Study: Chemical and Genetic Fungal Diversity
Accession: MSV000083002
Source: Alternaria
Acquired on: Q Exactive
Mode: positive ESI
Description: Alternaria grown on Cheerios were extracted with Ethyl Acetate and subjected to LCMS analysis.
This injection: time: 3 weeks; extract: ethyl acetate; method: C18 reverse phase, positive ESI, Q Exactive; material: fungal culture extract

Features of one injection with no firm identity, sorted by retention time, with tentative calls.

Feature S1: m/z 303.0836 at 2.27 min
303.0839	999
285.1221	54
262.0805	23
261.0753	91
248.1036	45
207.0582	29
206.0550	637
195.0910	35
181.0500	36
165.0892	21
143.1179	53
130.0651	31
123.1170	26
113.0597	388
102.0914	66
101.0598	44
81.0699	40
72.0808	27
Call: Ion C14H16NaO6+, likely [M+Na]+ of C14H16O6; structure open. Estimated probability 0.88.
Assigned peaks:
- 303.0839 C14H16NaO6+ precursor
- 261.0753 C14H13O5+ (H3NaO lost)
- 206.0550 C9H11NaO4+•
- 181.0500 C9H9O4+
- 113.0597 C6H9O2+
- 101.0598 C5H9O2+
- 81.0699 C6H9+

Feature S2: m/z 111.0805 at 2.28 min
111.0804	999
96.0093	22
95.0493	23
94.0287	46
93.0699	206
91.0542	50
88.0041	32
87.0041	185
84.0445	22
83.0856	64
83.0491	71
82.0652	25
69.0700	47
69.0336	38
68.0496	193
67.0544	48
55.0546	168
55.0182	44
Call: Ion C7H11O+, likely [M+H]+ of C7H10O; structure open. Estimated probability 0.82.
Assigned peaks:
- 111.0804 C7H11O+ precursor
- 95.0493 C6H7O+ (CH4 lost)
- 93.0699 C7H9+ (H2O lost)
- 83.0856 C6H11+ (CO lost)
- 83.0491 C5H7O+ (C2H4 lost)
- 69.0700 C5H9+ (C2H2O lost)
- 69.0336 C4H5O+ (C3H6 lost)
- 67.0544 C5H7+ (C2H4O lost)
- 55.0546 C4H7+ (C3H4O lost)
- 55.0182 C3H3O+ (C4H8 lost)

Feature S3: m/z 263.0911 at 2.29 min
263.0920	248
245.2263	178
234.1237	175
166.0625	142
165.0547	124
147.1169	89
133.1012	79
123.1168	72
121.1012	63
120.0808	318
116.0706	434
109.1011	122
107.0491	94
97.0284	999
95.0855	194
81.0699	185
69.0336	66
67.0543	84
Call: Fragments with one fitting formula: 120.0808 C8H10N+, 116.0706 C5H10NO2+, 109.1011 C8H13+, 107.0491 C7H7O+, 97.0284 C5H5O2+, 95.0855 C7H11+, 81.0699 C6H9+, 69.0336 C4H5O+, 67.0543 C5H7+. Possible markers: 120.0808 (phenylalanine immonium).

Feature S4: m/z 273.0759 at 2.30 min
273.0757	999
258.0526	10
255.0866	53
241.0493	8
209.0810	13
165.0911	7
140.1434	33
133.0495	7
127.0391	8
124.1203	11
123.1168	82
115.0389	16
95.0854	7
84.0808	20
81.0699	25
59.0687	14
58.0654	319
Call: Best ion formula, uncertain: C15H13O5+.

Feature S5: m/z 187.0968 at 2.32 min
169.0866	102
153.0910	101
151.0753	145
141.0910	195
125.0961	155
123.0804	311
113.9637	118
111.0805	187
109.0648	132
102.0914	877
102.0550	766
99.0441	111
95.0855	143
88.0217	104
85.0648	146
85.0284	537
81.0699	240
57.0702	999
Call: Best ion formula, uncertain: C9H15O4+. Estimated probability 0.61.
Assigned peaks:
- 169.0866 C9H13O3+ (H2O lost)
- 151.0753 C9H11O2+ (2 H2O lost)
- 141.0910 C8H13O2+ (CH2O2 lost)
- 125.0961 C8H13O+ (CH2O3 lost)
- 123.0804 C8H11O+ (CH2O2 + H2O lost)
- 111.0805 C7H11O+ (C2H4O3 lost)
- 109.0648 C7H9O+ (C2H6O3 lost)
- 99.0441 C5H7O2+ (C4H8O2 lost)
- 95.0855 C7H11+ (C2H4O4 lost)
- 85.0648 C5H9O+
- 85.0284 C4H5O2+
- 81.0699 C6H9+
- 57.0702 C4H9+

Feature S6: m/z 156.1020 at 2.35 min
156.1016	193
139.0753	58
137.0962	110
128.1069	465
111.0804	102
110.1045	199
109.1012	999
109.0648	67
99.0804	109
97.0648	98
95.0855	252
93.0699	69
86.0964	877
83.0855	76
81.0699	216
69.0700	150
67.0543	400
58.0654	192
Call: The ion is C8H14NO2+. Estimated probability 1.00.
Assigned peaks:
- 156.1016 C8H14NO2+ precursor
- 139.0753 C8H11O2+ (NH3 lost)
- 111.0804 C7H11O+ (CH3NO lost)
- 109.0648 C7H9O+ (CH5NO lost)
- 99.0804 C6H11O+ (C2H3NO lost)
- 97.0648 C6H9O+ (C2H5NO lost)
- 95.0855 C7H11+ (CH3NO2 lost)
- 93.0699 C7H9+ (CH5NO2 lost)
- 83.0855 C6H11+ (C2H3NO2 lost)
- 81.0699 C6H9+ (C2H5NO2 lost)
- 69.0700 C5H9+ (C3H5NO2 lost)
- 67.0543 C5H7+ (C3H7NO2 lost)

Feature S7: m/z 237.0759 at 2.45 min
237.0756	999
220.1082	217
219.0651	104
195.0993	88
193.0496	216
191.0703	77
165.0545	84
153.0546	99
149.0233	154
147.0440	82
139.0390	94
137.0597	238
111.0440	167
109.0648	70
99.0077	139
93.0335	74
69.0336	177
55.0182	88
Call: Ion C12H13O5+, likely [M+H]+ of C12H12O5; structure open. Estimated probability 0.79.
Assigned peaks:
- 237.0756 C12H13O5+ precursor
- 219.0651 C12H11O4+ (H2O lost)
- 193.0496 C10H9O4+ (C2H4O lost)
- 191.0703 C11H11O3+ (CH2O2 lost)
- 165.0545 C9H9O3+ (C3H4O2 lost)
- 153.0546 C8H9O3+ (C4H4O2 lost)
- 149.0233 C8H5O3+ (C4H8O2 lost)
- 147.0440 C9H7O2+ (C3H6O3 lost)
- 139.0390 C7H7O3+ (C5H6O2 lost)
- 137.0597 C8H9O2+
- 111.0440 C6H7O2+
- 109.0648 C7H9O+
- 99.0077 C4H3O3+
- 93.0335 C6H5O+
- 69.0336 C4H5O+
- 55.0182 C3H3O+
Structure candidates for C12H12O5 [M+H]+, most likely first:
- Radicinin, CC=Cc1cc2c(c(=O)o1)C(=O)C(O)C(C)O2 21%
- CC1CC(=O)c2c(cc(C3OC3C)oc2=O)O1 (in silico) 3%
- none of these 76%

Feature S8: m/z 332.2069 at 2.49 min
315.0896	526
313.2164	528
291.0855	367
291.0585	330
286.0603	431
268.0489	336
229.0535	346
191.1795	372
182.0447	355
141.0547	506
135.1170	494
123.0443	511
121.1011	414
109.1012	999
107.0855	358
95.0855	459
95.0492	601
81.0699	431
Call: Best ion formula, uncertain: C16H30NO6+. Estimated probability 0.84.
Assigned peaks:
- 191.1795 C14H23+
- 182.0447 C8H8NO4+
- 141.0547 C7H9O3+
- 123.0443 C7H7O2+
- 109.1012 C8H13+
- 107.0855 C8H11+
- 95.0855 C7H11+
- 95.0492 C6H7O+
- 81.0699 C6H9+

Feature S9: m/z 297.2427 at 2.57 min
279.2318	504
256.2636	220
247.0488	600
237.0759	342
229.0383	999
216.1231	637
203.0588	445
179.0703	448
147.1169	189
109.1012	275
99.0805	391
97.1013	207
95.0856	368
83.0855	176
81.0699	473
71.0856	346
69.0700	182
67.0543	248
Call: Ion C18H33O3+, likely [M+H]+ of C18H32O3; structure open. Estimated probability 0.77.
Assigned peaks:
- 279.2318 C18H31O2+ (H2O lost)
- 109.1012 C8H13+
- 99.0805 C6H11O+
- 97.1013 C7H13+
- 95.0856 C7H11+
- 83.0855 C6H11+
- 81.0699 C6H9+
- 71.0856 C5H11+
- 69.0700 C5H9+
- 67.0543 C5H7+

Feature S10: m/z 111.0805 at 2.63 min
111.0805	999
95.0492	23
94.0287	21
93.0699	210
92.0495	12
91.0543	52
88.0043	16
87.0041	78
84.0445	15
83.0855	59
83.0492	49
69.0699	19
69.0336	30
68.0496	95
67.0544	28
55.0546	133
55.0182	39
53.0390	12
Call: Ion C7H11O+, likely [M+H]+ of C7H10O; structure open. Estimated probability 0.82.
Assigned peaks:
- 111.0805 C7H11O+ precursor
- 95.0492 C6H7O+ (CH4 lost)
- 93.0699 C7H9+ (H2O lost)
- 83.0855 C6H11+ (CO lost)
- 83.0492 C5H7O+ (C2H4 lost)
- 69.0699 C5H9+ (C2H2O lost)
- 69.0336 C4H5O+ (C3H6 lost)
- 67.0544 C5H7+ (C2H4O lost)
- 55.0546 C4H7+ (C3H4O lost)
- 55.0182 C3H3O+ (C4H8 lost)
- 53.0390 C4H5+ (C3H6O lost)

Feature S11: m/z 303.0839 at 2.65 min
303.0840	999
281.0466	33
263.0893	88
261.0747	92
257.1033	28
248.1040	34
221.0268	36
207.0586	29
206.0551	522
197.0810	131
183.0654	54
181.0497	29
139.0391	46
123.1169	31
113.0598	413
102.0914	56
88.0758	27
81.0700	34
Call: Ion C14H16NaO6+, likely [M+Na]+ of C14H16O6; structure open. Estimated probability 0.88.
Assigned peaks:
- 303.0840 C14H16NaO6+ precursor
- 206.0551 C9H11NaO4+•
- 197.0810 C10H13O4+
- 183.0654 C9H11O4+
- 181.0497 C9H9O4+
- 139.0391 C7H7O3+
- 113.0598 C6H9O2+
- 81.0700 C6H9+

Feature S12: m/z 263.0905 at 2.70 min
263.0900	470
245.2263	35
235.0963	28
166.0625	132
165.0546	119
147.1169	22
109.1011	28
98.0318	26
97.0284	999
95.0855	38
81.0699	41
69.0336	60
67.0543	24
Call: Best ion formula, uncertain: C14H15O5+. A better scan would help confirm this. Estimated probability 0.52.
Assigned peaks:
- 263.0900 C14H15O5+ precursor
- 166.0625 C9H10O3+•
- 165.0546 C9H9O3+ (C5H6O2 lost)
- 97.0284 C5H5O2+
- 81.0699 C6H9+
- 69.0336 C4H5O+

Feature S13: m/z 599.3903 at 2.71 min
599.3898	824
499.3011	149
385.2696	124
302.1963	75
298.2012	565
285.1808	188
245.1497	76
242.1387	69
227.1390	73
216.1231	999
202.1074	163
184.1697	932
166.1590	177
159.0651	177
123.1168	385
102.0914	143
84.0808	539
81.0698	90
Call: Best ion formula, uncertain: C31H55N2O9+. Estimated probability 0.67.
Assigned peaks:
- 599.3898 C31H55N2O9+ precursor
- 499.3011 C25H43N2O8+
- 385.2696 C20H37N2O5+
- 302.1963 C15H28NO5+
- 298.2012 C16H28NO4+
- 285.1808 C14H25N2O4+
- 245.1497 C11H21N2O4+
- 242.1387 C12H20NO4+
- 227.1390 C11H19N2O3+
- 216.1231 C10H18NO4+
- 202.1074 C9H16NO4+
- 184.1697 C11H22NO+
- 166.1590 C11H20N+
- 159.0651 C7H11O4+
- 123.1168 C9H15+
- 102.0914 C5H12NO+
- 84.0808 C5H10N+
- 81.0698 C6H9+

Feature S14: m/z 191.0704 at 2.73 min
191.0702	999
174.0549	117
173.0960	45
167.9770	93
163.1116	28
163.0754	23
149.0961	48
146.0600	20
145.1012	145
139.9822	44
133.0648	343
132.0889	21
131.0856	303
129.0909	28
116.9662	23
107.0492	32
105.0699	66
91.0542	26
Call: The ion is C11H11O3+. A better scan would help confirm this. Estimated probability 0.97.
Assigned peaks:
- 191.0702 C11H11O3+ precursor
- 163.0754 C10H11O2+ (CO lost)
- 133.0648 C9H9O+ (C2H2O2 lost)
- 107.0492 C7H7O+ (C4H4O2 lost)
- 105.0699 C8H9+ (C3H2O3 lost)
- 91.0542 C7H7+
Structure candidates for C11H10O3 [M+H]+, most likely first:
- 8-hydroxy-3,5-dimethylchromen-2-one, Cc1cc2c(C)ccc(O)c2oc1=O 6%
- 7-hydroxy-3,8-dimethylchromen-2-one, Cc1cc2ccc(O)c(C)c2oc1=O 6%
- none of these 88%

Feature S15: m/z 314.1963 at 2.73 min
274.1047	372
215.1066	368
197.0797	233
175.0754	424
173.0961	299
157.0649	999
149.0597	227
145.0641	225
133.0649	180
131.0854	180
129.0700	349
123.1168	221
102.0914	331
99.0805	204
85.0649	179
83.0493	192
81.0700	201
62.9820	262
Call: Best ion formula, uncertain: C16H28NO5+. A better scan would help confirm this. Estimated probability 0.77.
Assigned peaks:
- 215.1066 C14H15O2+ (C2H13NO3 lost)
- 157.0649 C11H9O+
- 149.0597 C9H9O2+
- 145.0641 C10H9O+
- 133.0649 C9H9O+
- 131.0854 C10H11+
- 129.0700 C10H9+
- 123.1168 C9H15+
- 99.0805 C6H11O+
- 85.0649 C5H9O+
- 83.0493 C5H7O+
- 81.0700 C6H9+

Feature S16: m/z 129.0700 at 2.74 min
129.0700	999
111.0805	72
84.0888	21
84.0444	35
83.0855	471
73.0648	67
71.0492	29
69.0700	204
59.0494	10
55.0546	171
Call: The ion is C10H9+.

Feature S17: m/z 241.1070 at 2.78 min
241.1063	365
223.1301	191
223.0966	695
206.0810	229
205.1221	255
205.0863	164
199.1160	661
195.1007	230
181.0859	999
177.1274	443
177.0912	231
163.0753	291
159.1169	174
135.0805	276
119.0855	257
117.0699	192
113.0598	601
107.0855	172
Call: Ion C12H17O5+, likely [M+H]+ of C12H16O5; structure open. Estimated probability 0.86.
Assigned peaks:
- 241.1063 C12H17O5+ precursor
- 223.0966 C12H15O4+ (H2O lost)
- 205.0863 C12H13O3+ (2 H2O lost)
- 195.1007 C11H15O3+ (CH2O2 lost)
- 181.0859 C10H13O3+ (C2H4O2 lost)
- 177.0912 C11H13O2+ (CH2O2 + H2O lost)
- 163.0753 C10H11O2+ (C2H6O3 lost)
- 135.0805 C9H11O+
- 119.0855 C9H11+
- 117.0699 C9H9+
- 113.0598 C6H9O2+
- 107.0855 C8H11+
Structure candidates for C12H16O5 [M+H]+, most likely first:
- 3,4-dimethyl-5-carboxyethyl-2-furanpropanoic acid, Cc1c(CCC(=O)O)oc(CCC(=O)O)c1C 7%
- 2-carboxyethyl-5-furanpentanoic acid, O=C(O)CCCCc1ccc(CCC(=O)O)o1 6%
- CMPF, CCCc1oc(CCC(=O)O)c(C(=O)O)c1C 3%
- none of these 84%

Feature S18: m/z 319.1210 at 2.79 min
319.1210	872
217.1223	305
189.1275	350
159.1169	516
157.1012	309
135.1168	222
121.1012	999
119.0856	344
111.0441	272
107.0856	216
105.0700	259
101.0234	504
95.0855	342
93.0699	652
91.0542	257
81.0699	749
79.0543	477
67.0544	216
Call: Ranked ion formulas (unconfirmed): C14H23O6S+, score 0.79; C17H20ClN2O2+, score 0.20. Assuming C14H23O6S+: assigned ions: 217.1223 C14H17O2+, 189.1275 C13H17O+, 159.1169 C12H15+, 157.1012 C12H13+, 119.0856 C9H11+, 111.0441 C6H7O2+, 107.0856 C8H11+, 105.0700 C8H9+, 101.0234 C4H5O3+, 95.0855 C7H11+, 93.0699 C7H9+, 91.0542 C7H7+, 81.0699 C6H9+, 79.0543 C6H7+, 67.0544 C5H7+.

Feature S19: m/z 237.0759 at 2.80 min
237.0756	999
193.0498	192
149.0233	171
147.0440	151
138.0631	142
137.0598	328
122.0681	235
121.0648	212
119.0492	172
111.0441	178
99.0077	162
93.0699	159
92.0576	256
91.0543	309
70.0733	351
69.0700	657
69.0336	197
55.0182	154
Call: Ion C12H13O5+, likely [M+H]+ of C12H12O5; structure open. Estimated probability 0.85.
Assigned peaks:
- 237.0756 C12H13O5+ precursor
- 193.0498 C10H9O4+ (C2H4O lost)
- 149.0233 C8H5O3+ (C4H8O2 lost)
- 147.0440 C9H7O2+ (C3H6O3 lost)
- 137.0598 C8H9O2+
- 121.0648 C8H9O+
- 119.0492 C8H7O+
- 111.0441 C6H7O2+
- 99.0077 C4H3O3+
- 93.0699 C7H9+
- 91.0543 C7H7+
- 69.0700 C5H9+
- 69.0336 C4H5O+
- 55.0182 C3H3O+
Structure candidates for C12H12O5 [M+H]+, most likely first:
- Radicinin, CC=Cc1cc2c(c(=O)o1)C(=O)C(O)C(C)O2 40%
- O=C1OC(=O)C23C4CCC(O4)C12C1CCC3O1 8%
- none of these 52%

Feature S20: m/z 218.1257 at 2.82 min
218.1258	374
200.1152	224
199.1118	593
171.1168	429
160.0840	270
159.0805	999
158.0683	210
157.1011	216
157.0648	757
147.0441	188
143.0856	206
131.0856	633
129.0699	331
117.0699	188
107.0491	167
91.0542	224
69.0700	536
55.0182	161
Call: The ion is C14H17O2+. The selected precursor is its M+1 isotope peak. Estimated probability 0.98.

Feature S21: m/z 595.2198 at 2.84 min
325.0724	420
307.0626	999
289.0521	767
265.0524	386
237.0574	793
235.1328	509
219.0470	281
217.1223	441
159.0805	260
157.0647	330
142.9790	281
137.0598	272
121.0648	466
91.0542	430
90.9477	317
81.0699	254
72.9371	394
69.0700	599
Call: Fragments with one fitting formula: 137.0598 C8H9O2+, 121.0648 C8H9O+, 91.0542 C7H7+, 81.0699 C6H9+, 69.0700 C5H9+. Possible markers: 91.0542 (benzyl or tropylium).

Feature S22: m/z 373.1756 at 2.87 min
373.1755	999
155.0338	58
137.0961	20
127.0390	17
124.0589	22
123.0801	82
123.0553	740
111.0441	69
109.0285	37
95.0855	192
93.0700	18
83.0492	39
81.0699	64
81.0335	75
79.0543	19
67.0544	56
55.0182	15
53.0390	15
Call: Best ion formula, uncertain: C20H25N2O5+. Estimated probability 0.63.
Assigned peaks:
- 373.1755 C20H25N2O5+ precursor
- 155.0338 C7H7O4+
- 123.0801 C8H11O+
- 123.0553 C6H7N2O+
- 111.0441 C6H7O2+
- 109.0285 C6H5O2+
- 95.0855 C7H11+
- 83.0492 C5H7O+
- 81.0699 C6H9+
- 81.0335 C5H5O+
- 67.0544 C5H7+

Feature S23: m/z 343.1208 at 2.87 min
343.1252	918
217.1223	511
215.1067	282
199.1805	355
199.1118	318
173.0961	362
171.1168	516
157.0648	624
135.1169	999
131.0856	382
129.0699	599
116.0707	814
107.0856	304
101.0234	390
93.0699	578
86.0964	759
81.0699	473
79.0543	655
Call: Ranked ion formulas (unconfirmed): C19H20ClN2O2+, score 0.54. If right, neutral C19H19ClN2O2, [M+H]+. Assuming C19H20ClN2O2+: peaks explained: 217.1223 C14H17O2+, 215.1067 C14H15O2+, 199.1118 C14H15O+, 173.0961 C12H13O+, 171.1168 C13H15+, 157.0648 C11H9O+, 131.0856 C10H11+, 129.0699 C10H9+, 116.0707 C5H10NO2+, 107.0856 C8H11+, 93.0699 C7H9+, 86.0964 C5H12N+, 81.0699 C6H9+, 79.0543 C6H7+.

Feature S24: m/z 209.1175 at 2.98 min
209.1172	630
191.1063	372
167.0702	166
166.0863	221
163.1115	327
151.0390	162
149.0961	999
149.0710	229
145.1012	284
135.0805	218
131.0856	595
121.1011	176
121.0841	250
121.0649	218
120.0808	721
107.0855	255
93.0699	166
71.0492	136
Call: Mass differences fit H2O to 191.1063, CH2O2 to 163.1115, C2H4O2 to 149.0961, CH2O2 + H2O to 145.1012. Fragments with one fitting formula: 163.1115 C11H15O+, 149.0961 C10H13O+, 145.1012 C11H13+, 135.0805 C9H11O+, 131.0856 C10H11+, 121.0649 C8H9O+, 107.0855 C8H11+, 93.0699 C7H9+, 71.0492 C4H7O+.

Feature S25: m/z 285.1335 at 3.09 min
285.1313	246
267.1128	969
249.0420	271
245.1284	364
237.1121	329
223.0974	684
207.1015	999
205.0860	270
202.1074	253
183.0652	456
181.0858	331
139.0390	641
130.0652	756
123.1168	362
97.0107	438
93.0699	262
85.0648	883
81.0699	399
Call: Fragments with one fitting formula: 139.0390 C7H7O3+, 130.0652 C9H8N+, 123.1168 C9H15+, 93.0699 C7H9+, 85.0648 C5H9O+, 81.0699 C6H9+. Possible markers: 130.0652 (indole methylene).
